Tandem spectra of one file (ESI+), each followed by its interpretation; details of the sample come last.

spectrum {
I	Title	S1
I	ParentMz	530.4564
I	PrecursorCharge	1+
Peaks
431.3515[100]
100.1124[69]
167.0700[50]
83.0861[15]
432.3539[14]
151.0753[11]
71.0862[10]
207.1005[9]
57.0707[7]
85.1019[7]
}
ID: Tentative composition C34H60NO3+. Estimated probability 0.71. Eluted at 10.7 min.
Assigned peaks: m/z 167.0700 C9H11O3+; m/z 151.0753 C9H11O2+; m/z 100.1124 C6H14N+; m/z 85.1019 C6H13+; m/z 83.0861 C6H11+; m/z 71.0862 C5H11+; m/z 57.0707 C4H9+

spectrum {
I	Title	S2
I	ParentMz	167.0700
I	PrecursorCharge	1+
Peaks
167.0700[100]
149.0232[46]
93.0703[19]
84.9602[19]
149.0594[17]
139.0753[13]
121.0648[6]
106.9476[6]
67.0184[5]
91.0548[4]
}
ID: Likely formula C9H10O3 ([M+H]+, ion C9H11O3+). Eluted at 10.7 min.

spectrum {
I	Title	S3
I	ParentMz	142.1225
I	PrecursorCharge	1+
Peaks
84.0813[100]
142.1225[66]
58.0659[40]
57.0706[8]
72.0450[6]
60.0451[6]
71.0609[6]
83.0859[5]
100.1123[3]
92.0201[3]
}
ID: Likely formula C8H15NO ([M+H]+, ion C8H16NO+). Estimated probability 0.72. Eluted at 10.6 min.
Assigned peaks: m/z 142.1225 C8H16NO+ precursor; m/z 84.0813 C5H10N+ loss of C3H6O; m/z 83.0859 C6H11+ loss of C2H5NO; m/z 72.0450 C3H6NO+ loss of C5H10; m/z 60.0451 C2H6NO+ loss of C6H10; m/z 58.0659 C3H8N+ loss of C5H8O; m/z 57.0706 C4H9+ loss of C4H7NO

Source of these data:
Organism or sample type: Homo sapiens
Mass spectrometer: Q-Exactive MS
Study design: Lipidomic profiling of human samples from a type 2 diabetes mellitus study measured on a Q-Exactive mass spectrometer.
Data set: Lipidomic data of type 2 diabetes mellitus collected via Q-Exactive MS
